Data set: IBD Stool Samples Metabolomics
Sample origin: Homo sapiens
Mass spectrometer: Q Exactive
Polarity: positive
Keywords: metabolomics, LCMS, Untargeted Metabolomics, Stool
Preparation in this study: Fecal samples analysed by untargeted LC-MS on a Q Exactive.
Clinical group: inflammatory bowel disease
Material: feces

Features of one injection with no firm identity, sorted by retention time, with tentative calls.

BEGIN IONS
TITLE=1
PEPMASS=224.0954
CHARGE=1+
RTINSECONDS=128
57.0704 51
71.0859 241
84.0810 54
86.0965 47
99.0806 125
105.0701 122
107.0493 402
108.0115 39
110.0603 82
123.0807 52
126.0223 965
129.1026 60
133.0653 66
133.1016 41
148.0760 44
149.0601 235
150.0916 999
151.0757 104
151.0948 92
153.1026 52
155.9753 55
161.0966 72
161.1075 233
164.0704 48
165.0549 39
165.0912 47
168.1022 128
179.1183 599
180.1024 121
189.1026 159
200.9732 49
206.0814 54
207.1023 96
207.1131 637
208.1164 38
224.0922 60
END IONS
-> Ion formula C8H18NO4S+; adduct and structure open. This scan alone may not settle the call.

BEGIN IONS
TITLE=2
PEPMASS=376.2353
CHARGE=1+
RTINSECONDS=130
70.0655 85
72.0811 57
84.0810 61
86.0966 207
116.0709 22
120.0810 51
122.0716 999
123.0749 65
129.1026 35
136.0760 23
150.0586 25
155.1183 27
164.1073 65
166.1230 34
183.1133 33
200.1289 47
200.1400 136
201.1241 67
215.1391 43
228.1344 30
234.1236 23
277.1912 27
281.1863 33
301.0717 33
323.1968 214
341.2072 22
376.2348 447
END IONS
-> Low-mass fragments fit 164.1073 C10H14NO+, 122.0716 C6H8N3+, 120.0810 C8H10N+, 86.0966 C5H12N+, 84.0810 C5H10N+, 72.0811 C4H10N+, 70.0655 C4H8N+. Commonly read as 86.0966 (leucine or isoleucine immonium), though other structures fit.

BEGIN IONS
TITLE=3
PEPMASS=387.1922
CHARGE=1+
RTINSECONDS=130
60.0449 68 C2H6NO+
60.0813 779 C3H10N+
70.0655 429 C4H8N+
72.0811 829 C4H10N+
74.0603 71 C3H8NO+
84.0446 137 C4H6NO+
84.0810 418 C5H10N+
86.0966 999 C5H12N+
102.0552 95 C4H8NO2+
107.0493 328 C7H7O+
110.0715 82
116.0709 110 C5H10NO2+
119.0495 75 C8H7O+
120.0810 86 C8H10N+
121.0650 304 C8H9O+
129.1026 292 C6H13N2O+
130.0868 72 C6H12NO2+
131.0820 89 C5H11N2O2+
136.0762 400 C8H10NO+
143.1183 160 C7H15N2O+
147.0445 134 C9H7O2+
148.0762 89 C9H10NO+
156.0768 66
159.0766 68 C6H11N2O3+
162.0552 522 C9H8NO2+
171.1131 138 C8H15N2O2+
182.0640 491
208.0609 224 C10H10NO4+
217.1551 80 C10H21N2O3+
222.0763 301 C11H12NO4+
225.1212 66
231.1707 66
300.1234 116 C17H18NO4+ loss of C4H9NO
314.1058 311
328.1187 97 C18H18NO5+ loss of C3H9N
387.1918 651 C21H27N2O5+ precursor
END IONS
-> Likely formula C21H27N2O5 ([M]+, ion C21H27N2O5+).
Chance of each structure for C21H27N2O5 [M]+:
- C[N+](C)(C)C(Cc1ccc(O)cc1)C(=O)NC(Cc1ccc(O)cc1)C(=O)O (in silico), p=22%
- not listed, p=78%

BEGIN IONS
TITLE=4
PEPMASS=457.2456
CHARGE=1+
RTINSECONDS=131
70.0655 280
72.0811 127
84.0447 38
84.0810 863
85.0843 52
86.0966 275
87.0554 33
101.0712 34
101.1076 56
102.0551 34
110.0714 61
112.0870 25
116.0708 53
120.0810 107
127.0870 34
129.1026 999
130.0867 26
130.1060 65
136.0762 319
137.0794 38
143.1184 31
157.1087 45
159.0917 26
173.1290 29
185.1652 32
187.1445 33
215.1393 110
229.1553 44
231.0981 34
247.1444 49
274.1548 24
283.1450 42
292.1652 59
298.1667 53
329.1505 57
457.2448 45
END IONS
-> Low-mass fragments fit 136.0762 C8H10NO+, 129.1026 C6H13N2O+, 120.0810 C8H10N+, 116.0708 C5H10NO2+, 110.0714 C5H8N3+, 101.1076 C5H13N2+, 86.0966 C5H12N+, 84.0810 C5H10N+, 72.0811 C4H10N+, 70.0655 C4H8N+. Commonly read as 136.0762 (tyrosine immonium), 86.0966 (leucine or isoleucine immonium), 84.0810 (lysine or pipecolate immonium), though other structures fit. Formula candidates: C24H33N4O5+ 0.16.

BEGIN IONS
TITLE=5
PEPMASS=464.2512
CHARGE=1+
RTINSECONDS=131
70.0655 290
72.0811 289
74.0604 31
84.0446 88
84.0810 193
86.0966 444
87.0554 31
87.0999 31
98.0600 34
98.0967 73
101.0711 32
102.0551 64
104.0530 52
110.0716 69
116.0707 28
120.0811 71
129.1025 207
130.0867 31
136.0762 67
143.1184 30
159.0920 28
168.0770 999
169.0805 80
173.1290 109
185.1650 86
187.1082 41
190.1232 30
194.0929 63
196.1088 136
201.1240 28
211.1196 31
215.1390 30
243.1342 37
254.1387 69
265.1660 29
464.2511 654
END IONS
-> Low-mass fragments fit 173.1290 C8H17N2O2+, 168.0770 C7H10N3O2+, 136.0762 C8H10NO+, 129.1025 C6H13N2O+, 120.0811 C8H10N+, 110.0716 C5H8N3+, 102.0551 C4H8NO2+, 98.0967 C6H12N+, 86.0966 C5H12N+, 84.0810 C5H10N+, 84.0446 C4H6NO+, 72.0811 C4H10N+, 70.0655 C4H8N+. Commonly read as 86.0966 (leucine or isoleucine immonium), 84.0810 (lysine or pipecolate immonium), 70.0655 (proline immonium), though other structures fit. Formula candidates: C22H34N5O6+ 0.17.

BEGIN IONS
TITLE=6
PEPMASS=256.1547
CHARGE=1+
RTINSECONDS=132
57.0704 21
70.0655 46
72.0811 31
84.0446 31
84.0810 44
86.0966 193
105.0699 38
116.0709 21
121.0651 220 C8H9O+
129.1026 26
137.1078 70
144.1023 119
146.1179 38
154.0866 999 C8H12NO2+
155.0898 79
182.0817 81 C9H12NO3+ loss of C4H10O
193.0864 23
197.1288 44
200.0924 358 C9H14NO4+ loss of C4H8
201.0960 42
223.0601 24
232.9281 29
238.1076 21
256.1546 176 C13H22NO4+ precursor
END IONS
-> Ion formula probably C13H22NO4+. This spectrum alone may not be enough to confirm it.

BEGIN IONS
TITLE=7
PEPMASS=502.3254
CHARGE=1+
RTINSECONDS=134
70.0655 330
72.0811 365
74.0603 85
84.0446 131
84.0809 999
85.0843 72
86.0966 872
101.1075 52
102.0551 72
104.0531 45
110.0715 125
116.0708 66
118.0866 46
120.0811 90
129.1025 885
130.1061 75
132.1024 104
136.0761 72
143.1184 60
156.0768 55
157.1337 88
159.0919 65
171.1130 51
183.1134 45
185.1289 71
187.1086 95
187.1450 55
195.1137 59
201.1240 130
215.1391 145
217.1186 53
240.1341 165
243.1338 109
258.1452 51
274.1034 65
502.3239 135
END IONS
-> Low-mass fragments fit 171.1130 C8H15N2O2+, 159.0919 C10H11N2+, 157.1337 C8H17N2O+, 156.0768 C6H10N3O2+, 143.1184 C7H15N2O+, 136.0761 C8H10NO+, 132.1024 C6H14NO2+, 129.1025 C6H13N2O+, 120.0811 C8H10N+, 116.0708 C5H10NO2+, 110.0715 C5H8N3+, 102.0551 C4H8NO2+, 101.1075 C5H13N2+, 86.0966 C5H12N+, 84.0809 C5H10N+, 84.0446 C4H6NO+, 74.0603 C3H8NO+, 72.0811 C4H10N+, 70.0655 C4H8N+. Commonly read as 86.0966 (leucine or isoleucine immonium), 84.0809 (lysine or pipecolate immonium), 70.0655 (proline immonium), though other structures fit.

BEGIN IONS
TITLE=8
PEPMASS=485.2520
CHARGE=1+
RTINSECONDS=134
60.0562 82
70.0655 922 C4H8N+
72.0811 435 C4H10N+
74.0604 103 C3H8NO+
84.0446 170 C4H6NO+
84.0810 470 C5H10N+
86.0966 999 C5H12N+
87.0997 68
91.8902 60
101.0711 115 C4H9N2O+
102.0552 73 C4H8NO2+
110.0716 292 C5H8N3+
115.0867 82 C5H11N2O+
116.0708 188 C5H10NO2+
118.0864 69 C5H12NO2+
120.0811 187 C8H10N+
128.0707 64 C6H10NO2+
129.1025 272 C6H13N2O+
130.0504 81 C5H8NO3+
130.0866 102 C6H12NO2+
136.0764 185 C8H10NO+
147.1131 61 C6H15N2O2+
156.0769 117 C6H10N3O2+
157.1084 85 C6H13N4O+
166.0615 62 C7H8N3O2+
172.1008 55
175.1195 62 C6H15N4O2+
187.1083 117 C8H15N2O3+
197.1296 53 C10H17N2O2+
203.1029 112 C8H15N2O4+
215.1395 111 C10H19N2O3+
229.1550 100 C11H21N2O3+
251.1503 56 C12H19N4O2+
275.1507 77 C14H19N4O2+
413.1372 54
485.2546 86 C24H33N6O5+ precursor
END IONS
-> Tentatively Arg-Phe-Tyr, NC(N)=NCCCC(N)C(=O)NC(Cc1ccccc1)C(=O)NC(Cc1ccc(O)cc1)C(=O)O or a related isomer (C24H32N6O5, [M+H]+). Likely class: Polypeptides.
Chance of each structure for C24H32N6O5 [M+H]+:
- Arg-Phe-Tyr, NC(N)=NCCCC(N)C(=O)NC(Cc1ccccc1)C(=O)NC(Cc1ccc(O)cc1)C(=O)O, p=53%
- not listed, p=47%

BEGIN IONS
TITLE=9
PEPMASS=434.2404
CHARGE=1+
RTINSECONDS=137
70.0655 134 C4H8N+
72.0811 67 C4H10N+
84.0809 37 C5H10N+
86.0966 89 C5H12N+
98.0601 14 C5H8NO+
98.0966 53 C6H12N+
110.0714 12 C5H8N3+
116.0708 12 C5H10NO2+
120.0811 18 C8H10N+
122.0716 212 C6H8N3+
123.0749 15
128.0709 16 C6H10NO2+
129.1026 32 C6H13N2O+
136.0761 21 C8H10NO+
138.0666 191 C6H8N3O+
139.0701 12
139.0759 11 C8H11O2+
148.0872 13 C8H10N3+
150.1028 19 C8H12N3+
154.0614 67 C6H8N3O2+
164.0821 16 C8H10N3O+
166.0977 85 C8H12N3O+
181.1089 19 C8H13N4O+
187.1084 11 C8H15N2O3+
190.1233 14 C12H16NO+
215.1393 34 C10H19N2O3+
226.1443 16 C12H20NO3+
235.1555 70
236.1284 26 C13H18NO3+
252.1822 12 C12H22N5O+
254.1389 61 C13H20NO4+
279.1341 29 C14H19N2O4+
281.1863 17 C15H25N2O3+
297.1809 15 C15H25N2O4+
313.1757 11 C15H25N2O5+
434.2401 999 C21H32N5O5+ precursor
END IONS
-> Likely formula C21H31N5O5 ([M+H]+, ion C21H32N5O5+).
Chance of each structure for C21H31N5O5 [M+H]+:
- O=C1CC2(CCC(O)C2)C(O)C(=O)N1CCCCN1CCN(c2ncc(O)cn2)CC1 (in silico), p=10%
- O=C1CC2(CCC(O)C2)C(O)C(=O)N1CCCCN1CC[N+]([O-])(c2ncccn2)CC1 (in silico), p=3%
- not listed, p=87%

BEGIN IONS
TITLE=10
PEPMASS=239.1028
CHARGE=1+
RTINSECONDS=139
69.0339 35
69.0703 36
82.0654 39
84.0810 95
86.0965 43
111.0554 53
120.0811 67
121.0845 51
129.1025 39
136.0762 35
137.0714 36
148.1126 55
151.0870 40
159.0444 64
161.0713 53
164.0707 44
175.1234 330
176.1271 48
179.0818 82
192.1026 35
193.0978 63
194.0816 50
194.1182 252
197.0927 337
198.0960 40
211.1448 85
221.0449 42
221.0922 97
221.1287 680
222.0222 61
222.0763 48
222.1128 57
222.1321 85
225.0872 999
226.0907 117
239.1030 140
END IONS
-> Likely formula C11H14N2O4 ([M+H]+, ion C11H15N2O4+).

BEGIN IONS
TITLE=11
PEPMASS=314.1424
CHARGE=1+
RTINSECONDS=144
57.0704 24
70.0655 39
72.0811 21
84.0810 24
86.0966 51 C5H12N+
114.0664 31
148.0761 22
181.0560 60
194.0641 153 C10H12NOS+
222.0587 48
240.0691 999 C11H14NO3S+ loss of C4H10O
241.0726 127
258.0797 59 C11H16NO4S+ loss of C4H8
296.1319 27
314.1422 164 C15H24NO4S+ precursor
END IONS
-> Likely formula C15H23NO4S ([M+H]+, ion C15H24NO4S+).

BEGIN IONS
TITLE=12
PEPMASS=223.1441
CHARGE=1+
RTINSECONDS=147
72.0811 16 C4H10N+
79.0545 17 C6H7+
84.0809 47 C5H10N+
86.0965 22 C5H12N+
93.0701 33 C7H9+
95.0855 20 C7H11+
101.0599 19 C5H9O2+
105.0701 14 C8H9+
109.0762 39 C6H9N2+
113.9639 25
120.0809 34 C8H10N+
121.0652 20 C8H9O+
122.0602 22 C7H8NO+
124.0396 37 C6H6NO2+ loss of C6H13N
133.1015 18 C10H13+ loss of C2H6N2O2
141.9588 14
152.0710 16 C8H10NO2+ loss of C4H9N
155.9751 28
159.9697 14
161.0962 25 C11H13O+ loss of CH6N2O
164.0709 40 C9H10NO2+ loss of C3H9N
168.0769 16
177.0439 22
177.0912 20 C11H13O2+ loss of CH6N2
177.1390 80 C11H17N2+ loss of CH2O2
177.9568 20
178.0867 48 C10H12NO2+ loss of C2H7N
179.0705 40
179.1071 16 C11H15O2+ loss of CH4N2
180.1021 16 C10H14NO2+ loss of C2H5N
189.0912 30
200.9727 17
206.0813 14
206.1180 20 C12H16NO2+ loss of NH3
207.1020 19
223.1443 999 C12H19N2O2+ precursor
END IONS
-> Ion formula C12H19N2O2+; adduct and structure open. This scan alone may not settle the call.

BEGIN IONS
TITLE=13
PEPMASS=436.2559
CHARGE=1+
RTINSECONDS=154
60.0449 58 C2H6NO+
70.0655 450 C4H8N+
72.0811 559 C4H10N+
73.0651 75 C4H9O+
84.0447 86 C4H6NO+
84.0810 312 C5H10N+
86.0966 999 C5H12N+
87.0999 63
98.0967 56 C6H12N+
102.0553 62 C4H8NO2+
110.0715 102 C5H8N3+
116.0710 132 C5H10NO2+
120.0811 373 C8H10N+
129.1024 118 C6H13N2O+
131.0821 71 C5H11N2O2+
132.1025 107 C6H14NO2+
133.0652 153 C9H9O+
136.0760 157 C8H10NO+
138.0668 231 C6H8N3O+
139.0760 89 C8H11O2+
163.0393 47 C9H7O3+
165.0549 49 C9H9O3+
166.0868 200 C9H12NO2+
166.0978 137 C8H12N3O+
173.1288 82 C8H17N2O2+
181.1087 74 C8H13N4O+
183.1132 126 C9H15N2O2+
191.1185 53 C11H15N2O+
201.1241 81 C9H17N2O3+
215.1396 55 C10H19N2O3+
235.1553 155
237.1236 154 C12H17N2O3+
252.1821 264 C12H22N5O+
254.1500 60 C12H20N3O3+
418.2455 55 C21H32N5O4+ loss of H2O
436.2564 743 C21H34N5O5+ precursor
END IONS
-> Ion formula probably C21H34N5O5+.

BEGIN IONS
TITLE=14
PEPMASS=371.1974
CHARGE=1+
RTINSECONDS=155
60.0813 549 C3H10N+
70.0655 238 C4H8N+
72.0811 136 C4H10N+
84.0446 81 C4H6NO+
84.0810 134 C5H10N+
86.0966 999 C5H12N+
107.0494 259 C7H7O+
116.0710 69 C5H10NO2+
120.0811 326 C8H10N+
121.0651 540 C8H9O+
129.1026 93 C6H13N2O+
130.0867 158 C6H12NO2+
131.1183 50 C6H15N2O+
132.0813 72 C9H10N+
132.1024 171 C6H14NO2+
136.0763 54 C8H10NO+
143.1183 49 C7H15N2O+
146.0604 440 C9H8NO+
147.0446 136 C9H7O2+
147.0638 62
157.1339 101 C8H17N2O+
164.0710 60 C9H10NO2+
185.1293 45 C9H17N2O2+
192.0661 118 C10H10NO3+
196.1452 87
197.1291 109 C10H17N2O2+
206.0816 253 C11H12NO3+
224.1397 53
225.1237 57 C11H17N2O3+
238.1230 57 C16H16NO+
242.1499 158
270.1128 58 C16H16NO3+
284.1287 84 C17H18NO3+ loss of C4H9NO
312.1227 98 C18H18NO4+ loss of C3H9N
355.2348 53
371.1970 684 C21H27N2O4+ precursor
END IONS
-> Likely formula C21H27N2O4 ([M]+, ion C21H27N2O4+). Likely class: Carboxylic acids and derivatives.
Chance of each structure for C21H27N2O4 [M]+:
- C[N+](C)(C)C(Cc1ccc(O)cc1)C(=O)NC(Cc1ccccc1)C(=O)O (in silico), p=22%
- not listed, p=78%

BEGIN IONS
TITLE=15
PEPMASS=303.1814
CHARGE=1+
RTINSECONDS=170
69.0703 127 C5H9+
73.0651 135 C4H9O+
83.0493 61 C5H7O+
86.0966 51
95.0856 39
97.0650 85 C6H9O+
105.0700 49 C8H9+
107.0858 35
115.0756 860 C6H11O2+
116.0789 62
119.0858 390 C9H11+
120.0892 39
121.0651 190 C8H9O+
121.1015 74 C9H13+
122.0685 39
124.0760 171
138.0918 78
159.1170 649 C12H15+
160.1203 83
161.1328 69 C12H17+
163.1117 70 C11H15O+
164.0704 44
165.0549 33
175.1485 55 C13H19+
180.1022 681
181.1056 83
185.1330 38
189.1280 37
203.1435 999 C14H19O+
204.1469 157
221.1538 195 C14H21O2+ loss of CH6O4
222.1569 38
231.1381 131 C15H19O2+ loss of H8O4
249.1487 64 C15H21O3+ loss of 3 H2O
257.1289 78
267.1594 39
END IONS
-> Ion formula probably C15H27O6+. This scan alone may not settle the call.

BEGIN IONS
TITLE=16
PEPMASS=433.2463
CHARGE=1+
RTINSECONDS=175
70.0655 999 C4H8N+
71.0688 48
72.0811 153 C4H10N+
84.0810 115 C5H10N+
86.0966 534 C5H12N+
88.0394 61 C3H6NO2+
91.8897 38
104.0529 50
113.0711 44 C5H9N2O+
116.0708 70 C5H10NO2+
120.0811 264 C8H10N+
129.1026 40 C6H13N2O+
130.0653 88 C9H8N+
132.0812 49 C9H10N+
133.0651 48 C9H9O+
143.1183 126 C7H15N2O+
147.0682 46
159.0919 155 C10H11N2+
160.0953 50
162.0915 209 C10H12NO+
166.0867 42 C9H12NO2+
168.0771 71 C7H10N3O2+
177.1030 45 C10H13N2O+
180.1023 110 C10H14NO2+
187.0869 46 C11H11N2O+
188.0708 132 C11H10NO2+
201.1238 92 C9H17N2O3+
205.0976 62 C11H13N2O2+
229.1551 348 C11H21N2O3+
230.1586 42
256.1080 43 C14H14N3O2+
263.1394 440 C14H19N2O3+
264.1426 43
273.1348 44 C14H17N4O2+
274.1191 60 C14H16N3O3+
308.1970 61 C16H26N3O3+
END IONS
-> Ion formula probably C22H33N4O5+.
